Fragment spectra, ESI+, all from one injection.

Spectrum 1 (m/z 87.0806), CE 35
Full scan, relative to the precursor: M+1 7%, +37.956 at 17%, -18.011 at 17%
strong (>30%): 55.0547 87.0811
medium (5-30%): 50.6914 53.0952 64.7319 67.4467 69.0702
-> Ion C5H11O+, likely [M+H]+ of C5H10O; structure open. Likely class: Organooxygen compounds. RT 628 s.
Chance of each structure for C5H10O [M+H]+: Pentanal, CCCCC=O, p=0.06; 2-Pentanone, CCCC(C)=O, p=0.05; Isovaleraldehyde, CC(C)CC=O, p=0.05; not listed, p=0.84
Peaks: 55.0547 C4H7+ loss of CH4O; 69.0702 C5H9+ loss of H2O; 87.0811 C5H11O+ (precursor)

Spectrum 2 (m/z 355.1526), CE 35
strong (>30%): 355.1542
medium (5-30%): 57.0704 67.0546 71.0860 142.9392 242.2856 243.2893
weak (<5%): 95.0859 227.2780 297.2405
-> Small ions: 95.0859 C7H11+, 71.0860 C5H11+, 67.0546 C5H7+, 57.0704 C4H9+. Formula: undetermined. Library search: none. The spectrum may be mixed. RT 629 s.

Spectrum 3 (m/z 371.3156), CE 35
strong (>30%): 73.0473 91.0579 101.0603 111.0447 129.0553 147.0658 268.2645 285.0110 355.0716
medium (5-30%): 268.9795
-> Ion C22H43O4+, likely [M+H]+ of C22H42O4; structure open. Much of the strong signal is not assigned to this ion. The spectrum may be mixed. RT 628 s.

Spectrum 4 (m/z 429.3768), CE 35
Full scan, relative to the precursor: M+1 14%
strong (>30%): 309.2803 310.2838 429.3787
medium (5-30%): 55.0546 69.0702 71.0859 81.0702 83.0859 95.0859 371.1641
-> The ion is C25H50NO4+. What was isolated is the M+1 isotope of that ion. RT 621 s.

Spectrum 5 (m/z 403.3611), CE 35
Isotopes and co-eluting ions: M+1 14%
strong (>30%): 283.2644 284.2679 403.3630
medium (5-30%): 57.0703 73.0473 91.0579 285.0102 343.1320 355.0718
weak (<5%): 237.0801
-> The ion is C23H48NO4+. What was isolated is the M+1 isotope of that ion. RT 615 s.

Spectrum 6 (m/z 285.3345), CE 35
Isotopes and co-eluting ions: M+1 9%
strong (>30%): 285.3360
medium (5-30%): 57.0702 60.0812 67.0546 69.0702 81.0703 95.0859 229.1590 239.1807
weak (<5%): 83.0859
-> Ion formula probably C19H42N+. What was isolated is the M+1 isotope of that ion. RT 612 s.

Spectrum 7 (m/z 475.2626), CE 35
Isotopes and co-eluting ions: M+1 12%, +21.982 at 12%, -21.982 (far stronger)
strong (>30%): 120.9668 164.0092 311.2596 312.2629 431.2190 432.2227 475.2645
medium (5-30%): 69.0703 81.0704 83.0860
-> The ion is C21H42NNaO7P+. What was isolated is the M+1 isotope of that ion. RT 633 s.

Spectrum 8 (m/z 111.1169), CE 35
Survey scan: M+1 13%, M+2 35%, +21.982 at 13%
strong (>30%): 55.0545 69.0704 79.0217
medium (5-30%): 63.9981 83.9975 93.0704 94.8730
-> Ion C8H15+, likely [M+H-H2O]+ of C8H16O; structure open. This scan alone may not settle the call. RT 596 s.
Chance of each structure for C8H16O [M+H-H2O]+: 1-Octen-3-ol, C=CC(O)CCCCC, p=0.20; 3-methylhept-1-en-3-ol, C=CC(C)(O)CCCC, p=0.04; not listed, p=0.76
Peaks: 55.0545 C4H7+ loss of C4H8; 69.0704 C5H9+ loss of C3H6

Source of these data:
Organism or sample type: Vibrio cholerae
Acquired on: Thermo Fusion Orbitrap
Genotype: wild type
Method: rp pos
Strain: N16961 background
Material: bacterial cells
Sample: sample source: Bacterial origin
Title: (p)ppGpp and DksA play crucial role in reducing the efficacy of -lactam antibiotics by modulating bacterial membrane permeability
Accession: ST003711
